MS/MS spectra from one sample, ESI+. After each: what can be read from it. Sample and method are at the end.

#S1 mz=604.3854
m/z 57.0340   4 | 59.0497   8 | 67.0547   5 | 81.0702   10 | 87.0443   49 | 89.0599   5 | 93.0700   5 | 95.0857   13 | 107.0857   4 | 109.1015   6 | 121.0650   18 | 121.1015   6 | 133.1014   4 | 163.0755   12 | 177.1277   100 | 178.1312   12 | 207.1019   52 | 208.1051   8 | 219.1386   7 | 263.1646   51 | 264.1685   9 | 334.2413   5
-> Fragment formulas: 263.1646 C16H23O3+, 207.1019 C12H15O3+, 177.1277 C12H17O+. Likely Cc1cc(CCC(=O)OCCOCCOCCOC(=O)CCc2cc(C)c(O)c(C(C)(C)C)c2)cc(C(C)(C)C)c1O (C34H50O8, [M+NH4]+). Likely class: Benzene and substituted derivatives. Estimated probability 0.82. Retention 404 s.
Ranked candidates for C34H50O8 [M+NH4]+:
82% Cc1cc(CCC(=O)OCCOCCOCCOC(=O)CCc2cc(C)c(O)c(C(C)(C)C)c2)cc(C(C)(C)C)c1O
18% none of these

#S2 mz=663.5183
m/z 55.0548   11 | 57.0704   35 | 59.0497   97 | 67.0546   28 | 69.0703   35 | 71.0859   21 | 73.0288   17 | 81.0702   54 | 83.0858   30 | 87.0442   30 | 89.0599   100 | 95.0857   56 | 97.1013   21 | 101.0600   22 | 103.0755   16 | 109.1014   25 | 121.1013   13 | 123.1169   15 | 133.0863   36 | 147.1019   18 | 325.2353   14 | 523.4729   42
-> Low-mass fragments fit 95.0857 C7H11+, 89.0599 C4H9O2+, 59.0497 C3H7O+. Commonly read as 89.0599 (polyethylene glycol unit), though other structures fit. Retention 405 s.

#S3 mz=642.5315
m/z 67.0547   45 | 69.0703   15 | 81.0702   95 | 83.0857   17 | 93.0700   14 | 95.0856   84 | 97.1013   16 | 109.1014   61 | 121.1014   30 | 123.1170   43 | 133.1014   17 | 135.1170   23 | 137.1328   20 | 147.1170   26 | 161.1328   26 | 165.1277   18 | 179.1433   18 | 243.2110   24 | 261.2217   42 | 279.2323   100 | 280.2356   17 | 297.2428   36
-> Fragments: 279.2323 C18H31O2+, 81.0702 C6H9+. Ion formula probably C37H72NO7+. Estimated probability 0.52. Retention 405 s.

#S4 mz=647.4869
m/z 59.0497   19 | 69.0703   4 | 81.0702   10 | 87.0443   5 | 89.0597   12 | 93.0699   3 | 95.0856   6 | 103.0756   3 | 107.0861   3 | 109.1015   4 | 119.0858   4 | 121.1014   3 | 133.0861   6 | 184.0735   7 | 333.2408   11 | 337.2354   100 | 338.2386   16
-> Tentative formulas, best first: C37H68NaO7+, score 0.25. Low-mass fragments fit 89.0597 C4H9O2+, 81.0702 C6H9+, 59.0497 C3H7O+. Retention 405 s.

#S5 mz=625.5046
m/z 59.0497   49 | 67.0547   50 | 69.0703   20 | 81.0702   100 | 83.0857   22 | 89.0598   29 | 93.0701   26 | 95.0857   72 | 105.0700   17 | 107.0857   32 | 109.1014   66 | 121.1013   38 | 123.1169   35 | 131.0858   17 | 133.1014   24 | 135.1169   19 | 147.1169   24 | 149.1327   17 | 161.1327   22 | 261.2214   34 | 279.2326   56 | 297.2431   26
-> Low-mass fragments fit 109.1014 C8H13+, 95.0857 C7H11+, 81.0702 C6H9+. Retention 406 s.

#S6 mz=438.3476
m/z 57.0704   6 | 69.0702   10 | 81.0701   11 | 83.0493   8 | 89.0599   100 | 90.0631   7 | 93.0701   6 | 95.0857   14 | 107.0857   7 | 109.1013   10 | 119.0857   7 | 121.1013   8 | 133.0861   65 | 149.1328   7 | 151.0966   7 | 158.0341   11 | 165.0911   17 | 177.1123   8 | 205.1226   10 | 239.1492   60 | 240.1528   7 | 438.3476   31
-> Low-mass fragments fit 133.0861 C6H13O3+, 95.0857 C7H11+, 89.0599 C4H9O2+. Commonly read as 133.0861 (polyethylene glycol unit), 89.0599 (polyethylene glycol unit), though other structures fit. Retention 406 s.

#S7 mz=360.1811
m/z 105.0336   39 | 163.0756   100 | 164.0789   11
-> [M+NH4]+ of C20H22O5; best candidate, uncertain: Di(propylene glycol) dibenzoate, CC(COCC(C)OC(=O)c1ccccc1)OC(=O)c1ccccc1. Estimated probability 0.63. Retention 407 s.
Ranked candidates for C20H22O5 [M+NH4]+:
63% Di(propylene glycol) dibenzoate, CC(COCC(C)OC(=O)c1ccccc1)OC(=O)c1ccccc1
14% 2-(2-benzoyloxypropoxy)propyl benzoate, CC(COC(=O)c1ccccc1)OCC(C)OC(=O)c1ccccc1
6% 2-(1-benzoyloxypropan-2-yloxy)propyl benzoate, CC(COC(=O)c1ccccc1)OC(C)COC(=O)c1ccccc1
4% 3-(3-benzoyloxypropoxy)propyl benzoate, O=C(OCCCOCCCOC(=O)c1ccccc1)c1ccccc1
13% none of these

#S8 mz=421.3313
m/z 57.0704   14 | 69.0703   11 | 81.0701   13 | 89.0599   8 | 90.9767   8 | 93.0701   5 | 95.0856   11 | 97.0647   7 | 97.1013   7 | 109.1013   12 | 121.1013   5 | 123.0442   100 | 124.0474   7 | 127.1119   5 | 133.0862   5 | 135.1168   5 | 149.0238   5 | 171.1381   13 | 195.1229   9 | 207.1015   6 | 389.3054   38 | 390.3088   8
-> Likely formula C26H44O4 ([M+H]+, ion C26H45O4+). Estimated probability 0.80. Retention 407 s.

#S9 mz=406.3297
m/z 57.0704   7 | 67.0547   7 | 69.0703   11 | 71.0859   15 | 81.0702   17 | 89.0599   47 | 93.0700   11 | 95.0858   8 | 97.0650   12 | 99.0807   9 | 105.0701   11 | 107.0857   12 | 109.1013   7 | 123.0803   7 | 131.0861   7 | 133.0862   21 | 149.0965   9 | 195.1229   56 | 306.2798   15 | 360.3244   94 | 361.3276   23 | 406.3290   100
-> Ion formula probably C23H45NNaO3+. Estimated probability 0.59. Retention 408 s.

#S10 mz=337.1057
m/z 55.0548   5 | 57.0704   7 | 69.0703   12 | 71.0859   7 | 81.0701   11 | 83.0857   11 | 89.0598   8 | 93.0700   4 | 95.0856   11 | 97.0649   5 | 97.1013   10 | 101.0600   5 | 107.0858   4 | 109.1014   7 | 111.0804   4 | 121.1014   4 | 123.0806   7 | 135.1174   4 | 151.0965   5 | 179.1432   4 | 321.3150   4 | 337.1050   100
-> Ion formula probably C18H18NaO5+. This scan alone may not settle the call. Estimated probability 0.71. Retention 409 s.

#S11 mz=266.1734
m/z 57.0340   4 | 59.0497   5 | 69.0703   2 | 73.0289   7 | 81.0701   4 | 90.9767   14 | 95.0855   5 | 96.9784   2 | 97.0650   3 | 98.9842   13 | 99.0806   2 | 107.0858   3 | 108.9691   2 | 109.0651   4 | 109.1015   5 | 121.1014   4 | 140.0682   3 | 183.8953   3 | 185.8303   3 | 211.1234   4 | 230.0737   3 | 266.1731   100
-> Likely formula C13H25NO3 ([M+Na]+, ion C13H25NNaO3+). Another ion of the same compound would help confirm this. Estimated probability 0.70. Retention 410 s.

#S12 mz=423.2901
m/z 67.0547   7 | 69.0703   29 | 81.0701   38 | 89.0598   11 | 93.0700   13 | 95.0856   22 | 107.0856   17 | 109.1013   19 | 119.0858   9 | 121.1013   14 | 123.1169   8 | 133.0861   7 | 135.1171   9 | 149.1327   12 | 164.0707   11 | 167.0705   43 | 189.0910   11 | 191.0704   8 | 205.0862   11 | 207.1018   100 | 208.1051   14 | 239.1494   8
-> Main product ions: 207.1018 C12H15O3+, 167.0705 C9H11O3+. Ion formula probably C28H39O3+. Estimated probability 0.54. Retention 410 s.

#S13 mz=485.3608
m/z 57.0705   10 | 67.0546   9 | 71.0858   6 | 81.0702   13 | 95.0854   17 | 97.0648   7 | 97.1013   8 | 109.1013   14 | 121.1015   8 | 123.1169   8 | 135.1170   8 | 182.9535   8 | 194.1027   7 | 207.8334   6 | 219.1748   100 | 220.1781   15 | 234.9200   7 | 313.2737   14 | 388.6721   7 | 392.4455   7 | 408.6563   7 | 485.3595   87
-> Likely formula C29H50O4 ([M+Na]+, ion C29H50NaO4+). Likely class: Prenol lipids. Another ion of the same compound would help confirm this. Estimated probability 0.89. Retention 410 s.

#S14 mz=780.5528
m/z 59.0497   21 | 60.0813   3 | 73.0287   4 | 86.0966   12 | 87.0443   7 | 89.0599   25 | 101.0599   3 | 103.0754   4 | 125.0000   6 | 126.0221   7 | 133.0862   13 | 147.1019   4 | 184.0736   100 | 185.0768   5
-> Ion formula probably C42H80NNaO8P+. Likely class: Glycerophospholipids. This scan alone may not settle the call. Estimated probability 0.89. Retention 412 s.

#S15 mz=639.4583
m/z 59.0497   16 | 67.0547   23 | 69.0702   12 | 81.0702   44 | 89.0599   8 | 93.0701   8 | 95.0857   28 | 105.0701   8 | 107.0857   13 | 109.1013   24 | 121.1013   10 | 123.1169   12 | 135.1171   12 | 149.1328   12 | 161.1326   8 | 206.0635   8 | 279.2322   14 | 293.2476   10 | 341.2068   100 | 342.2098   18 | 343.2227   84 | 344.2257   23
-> Tentative formulas, best first: C35H63N2O8+, score 0.63. Low-mass fragments fit 109.1013 C8H13+, 95.0857 C7H11+, 81.0702 C6H9+. Retention 412 s.

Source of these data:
Organism or sample type: Mus musculus
Acquired on: Q Exactive
Preparation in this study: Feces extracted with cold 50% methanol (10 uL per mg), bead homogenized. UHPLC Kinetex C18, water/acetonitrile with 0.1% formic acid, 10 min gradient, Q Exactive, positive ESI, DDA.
Method: C18 positive mode DDA Q Exactive
Material: feces
Study: Maternal Infant Mouse Antibiotics
